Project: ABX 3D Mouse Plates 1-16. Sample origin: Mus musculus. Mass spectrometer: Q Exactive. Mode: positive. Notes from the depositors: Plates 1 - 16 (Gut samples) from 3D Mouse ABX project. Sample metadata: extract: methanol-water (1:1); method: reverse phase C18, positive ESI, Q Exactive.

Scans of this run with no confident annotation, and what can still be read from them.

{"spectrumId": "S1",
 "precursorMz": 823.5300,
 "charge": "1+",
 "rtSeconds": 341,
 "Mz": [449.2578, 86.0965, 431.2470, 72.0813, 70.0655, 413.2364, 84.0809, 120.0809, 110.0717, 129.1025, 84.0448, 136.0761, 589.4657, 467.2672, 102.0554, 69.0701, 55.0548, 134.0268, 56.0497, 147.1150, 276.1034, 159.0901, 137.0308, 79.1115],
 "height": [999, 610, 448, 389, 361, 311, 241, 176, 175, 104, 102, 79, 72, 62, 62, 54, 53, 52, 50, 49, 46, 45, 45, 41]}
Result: Low-mass fragments fit 136.0761 C8H10NO+, 129.1025 C6H13N2O+, 120.0809 C8H10N+, 102.0554 C4H8NO2+, 86.0965 C5H12N+, 84.0809 C5H10N+, 84.0448 C4H6NO+, 72.0813 C4H10N+, 70.0655 C4H8N+, 69.0701 C5H9+, 56.0497 C3H6N+, 55.0548 C4H7+. Often a marker: 120.0809 (phenylalanine immonium), 86.0965 (leucine or isoleucine immonium), 84.0809 (lysine or pipecolate immonium); isomers are possible.

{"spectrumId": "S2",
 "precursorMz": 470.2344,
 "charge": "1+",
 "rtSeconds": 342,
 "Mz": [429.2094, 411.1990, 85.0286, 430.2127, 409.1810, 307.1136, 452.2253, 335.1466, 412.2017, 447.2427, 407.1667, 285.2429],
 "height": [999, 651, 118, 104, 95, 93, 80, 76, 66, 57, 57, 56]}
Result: Ranked ion formulas (unconfirmed): C18H36N3O11+ (score 0.57, explains 78%). If right, neutral C18H35N3O11, [M+H]+. Assuming C18H36N3O11+: peaks explained: 452.2253 C18H34N3O10+, 429.2094 C16H33N2O11+, 411.1990 C16H31N2O10+, 409.1810 C16H29N2O10+, 407.1667 C16H27N2O10+, 335.1466 C13H23N2O8+, 307.1136 C11H19N2O8+, 285.2429 C17H33O3+, 85.0286 C4H5O2+.

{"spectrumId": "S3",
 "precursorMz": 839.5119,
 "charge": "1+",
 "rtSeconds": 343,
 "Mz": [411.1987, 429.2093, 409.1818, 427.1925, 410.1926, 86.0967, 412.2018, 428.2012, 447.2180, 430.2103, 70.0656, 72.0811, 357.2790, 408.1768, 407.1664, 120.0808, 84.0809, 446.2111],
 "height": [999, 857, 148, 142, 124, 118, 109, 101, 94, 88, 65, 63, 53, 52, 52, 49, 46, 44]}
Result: Low-mass fragments fit 86.0967 C5H12N+, 72.0811 C4H10N+, 70.0656 C4H8N+.
